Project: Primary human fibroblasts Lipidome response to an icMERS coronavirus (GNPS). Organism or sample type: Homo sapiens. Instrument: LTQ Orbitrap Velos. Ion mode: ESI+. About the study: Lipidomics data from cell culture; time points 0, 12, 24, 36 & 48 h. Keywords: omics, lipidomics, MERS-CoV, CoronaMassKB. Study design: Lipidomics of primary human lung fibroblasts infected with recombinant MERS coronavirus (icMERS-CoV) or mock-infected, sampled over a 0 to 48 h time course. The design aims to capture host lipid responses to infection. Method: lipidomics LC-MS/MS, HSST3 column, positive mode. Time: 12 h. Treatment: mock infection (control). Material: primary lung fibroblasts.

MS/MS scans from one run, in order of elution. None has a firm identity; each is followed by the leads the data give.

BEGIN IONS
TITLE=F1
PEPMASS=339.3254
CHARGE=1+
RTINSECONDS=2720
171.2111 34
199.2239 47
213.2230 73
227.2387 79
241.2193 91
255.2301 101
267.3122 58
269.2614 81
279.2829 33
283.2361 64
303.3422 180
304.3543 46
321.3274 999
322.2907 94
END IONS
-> Best ion formula, uncertain: C22H43O2+. Some main peaks are unassigned, so the spectrum may be mixed.

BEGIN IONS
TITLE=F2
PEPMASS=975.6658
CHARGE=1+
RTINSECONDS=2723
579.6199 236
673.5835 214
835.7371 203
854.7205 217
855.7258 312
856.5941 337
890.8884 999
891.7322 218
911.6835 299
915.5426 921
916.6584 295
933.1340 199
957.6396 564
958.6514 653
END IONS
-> Best ion formula, uncertain: C58H91N2O10+. Another ion of the same compound would help confirm this.

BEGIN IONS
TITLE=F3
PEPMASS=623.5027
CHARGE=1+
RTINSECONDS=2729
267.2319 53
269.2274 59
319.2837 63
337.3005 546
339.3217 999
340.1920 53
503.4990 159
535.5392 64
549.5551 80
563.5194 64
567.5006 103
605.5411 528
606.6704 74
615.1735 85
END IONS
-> Composition C41H67O4+; not identified further. This scan alone may not settle the call. Some main peaks are unassigned, so the spectrum may be mixed.

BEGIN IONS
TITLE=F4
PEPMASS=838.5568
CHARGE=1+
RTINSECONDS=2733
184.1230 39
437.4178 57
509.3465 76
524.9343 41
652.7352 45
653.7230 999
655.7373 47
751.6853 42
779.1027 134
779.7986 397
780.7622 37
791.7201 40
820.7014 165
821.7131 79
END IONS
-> Best ion formula, uncertain: C46H81NO10P+. Some main peaks are unassigned, so the spectrum may be mixed.

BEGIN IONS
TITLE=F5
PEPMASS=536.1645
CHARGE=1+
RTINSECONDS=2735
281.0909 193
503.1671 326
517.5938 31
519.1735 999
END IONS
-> Reads as siloxane background ion. This scan alone may not settle the call. Confidence 0.93.

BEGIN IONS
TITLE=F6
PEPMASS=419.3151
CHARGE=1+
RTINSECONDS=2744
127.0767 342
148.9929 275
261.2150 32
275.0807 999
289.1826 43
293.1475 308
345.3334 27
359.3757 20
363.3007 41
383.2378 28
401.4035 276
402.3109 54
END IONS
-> Composition C26H43O4+; not identified further. This scan alone may not settle the call. Some main peaks are unassigned, so the spectrum may be mixed.

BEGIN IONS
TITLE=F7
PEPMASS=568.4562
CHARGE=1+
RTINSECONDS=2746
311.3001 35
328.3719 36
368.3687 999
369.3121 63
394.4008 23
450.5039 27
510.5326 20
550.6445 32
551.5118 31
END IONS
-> Best ion formula, uncertain: C33H62NO6+. This scan alone may not settle the call. Some main peaks are unassigned, so the spectrum may be mixed.

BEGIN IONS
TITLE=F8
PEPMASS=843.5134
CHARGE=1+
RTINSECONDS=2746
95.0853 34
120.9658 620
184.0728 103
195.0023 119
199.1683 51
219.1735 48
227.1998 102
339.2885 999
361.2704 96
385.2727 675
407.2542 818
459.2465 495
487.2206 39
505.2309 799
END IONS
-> Ion C46H77NaO10P+, likely [M+Na]+ of C46H77O10P; structure open. Confidence 0.87.
Peak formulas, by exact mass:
  m/z 227.1998 C14H27O2+
  m/z 219.1735 C15H23O+
  m/z 199.1683 C12H23O2+
  m/z 195.0023 C3H9NaO6P+

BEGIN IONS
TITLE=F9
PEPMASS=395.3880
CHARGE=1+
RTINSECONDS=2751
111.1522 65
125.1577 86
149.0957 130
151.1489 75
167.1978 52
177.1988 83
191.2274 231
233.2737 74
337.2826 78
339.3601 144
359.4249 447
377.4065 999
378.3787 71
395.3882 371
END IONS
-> Composition C26H51O2+; not identified further. This scan alone may not settle the call. Some main peaks are unassigned, so the spectrum may be mixed.

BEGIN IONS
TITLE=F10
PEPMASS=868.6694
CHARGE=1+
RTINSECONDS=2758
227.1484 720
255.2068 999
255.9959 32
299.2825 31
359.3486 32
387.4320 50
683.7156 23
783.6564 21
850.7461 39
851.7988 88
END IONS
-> Composition C46H94NO13+; not identified further. This scan alone may not settle the call. Some main peaks are unassigned, so the spectrum may be mixed.

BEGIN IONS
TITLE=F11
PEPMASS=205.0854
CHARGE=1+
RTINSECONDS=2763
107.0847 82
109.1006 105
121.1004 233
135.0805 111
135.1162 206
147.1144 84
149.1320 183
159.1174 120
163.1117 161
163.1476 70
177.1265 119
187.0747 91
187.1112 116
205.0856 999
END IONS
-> Composition C12H13O3+; not identified further. This scan alone may not settle the call.

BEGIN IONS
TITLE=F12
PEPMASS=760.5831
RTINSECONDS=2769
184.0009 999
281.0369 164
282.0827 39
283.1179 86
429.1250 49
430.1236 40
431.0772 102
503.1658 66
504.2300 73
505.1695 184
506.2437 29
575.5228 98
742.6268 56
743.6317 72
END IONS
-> Tentatively the lipid PC 34:1 (C42H82NO8P, [M+H]+). Confidence 0.62.
Peak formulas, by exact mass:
  m/z 184.0009 C3H7NO6P+

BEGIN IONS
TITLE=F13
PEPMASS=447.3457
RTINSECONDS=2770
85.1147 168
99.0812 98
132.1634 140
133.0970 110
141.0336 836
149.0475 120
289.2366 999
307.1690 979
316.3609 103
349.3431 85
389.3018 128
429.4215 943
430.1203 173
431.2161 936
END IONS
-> Best ion formula, uncertain: C28H47O4+. Some main peaks are unassigned, so the spectrum may be mixed.

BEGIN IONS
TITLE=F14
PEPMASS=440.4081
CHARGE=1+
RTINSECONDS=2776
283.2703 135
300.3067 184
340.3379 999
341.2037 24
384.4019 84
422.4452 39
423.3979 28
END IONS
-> Composition C27H54NO3+; not identified further. This scan alone may not settle the call. Some main peaks are unassigned, so the spectrum may be mixed.

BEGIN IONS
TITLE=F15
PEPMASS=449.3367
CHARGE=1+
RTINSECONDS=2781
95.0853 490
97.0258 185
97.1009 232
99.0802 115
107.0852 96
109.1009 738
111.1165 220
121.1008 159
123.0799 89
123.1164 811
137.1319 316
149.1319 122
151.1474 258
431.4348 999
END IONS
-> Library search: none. Formula: undetermined. By mass alone: 151.1474 C11H19+, 149.1319 C11H17+, 137.1319 C10H17+, 123.1164 C9H15+, 121.1008 C9H13+, 111.1165 C8H15+, 109.1009 C8H13+, 107.0852 C8H11+, 97.1009 C7H13+, 95.0853 C7H11+.
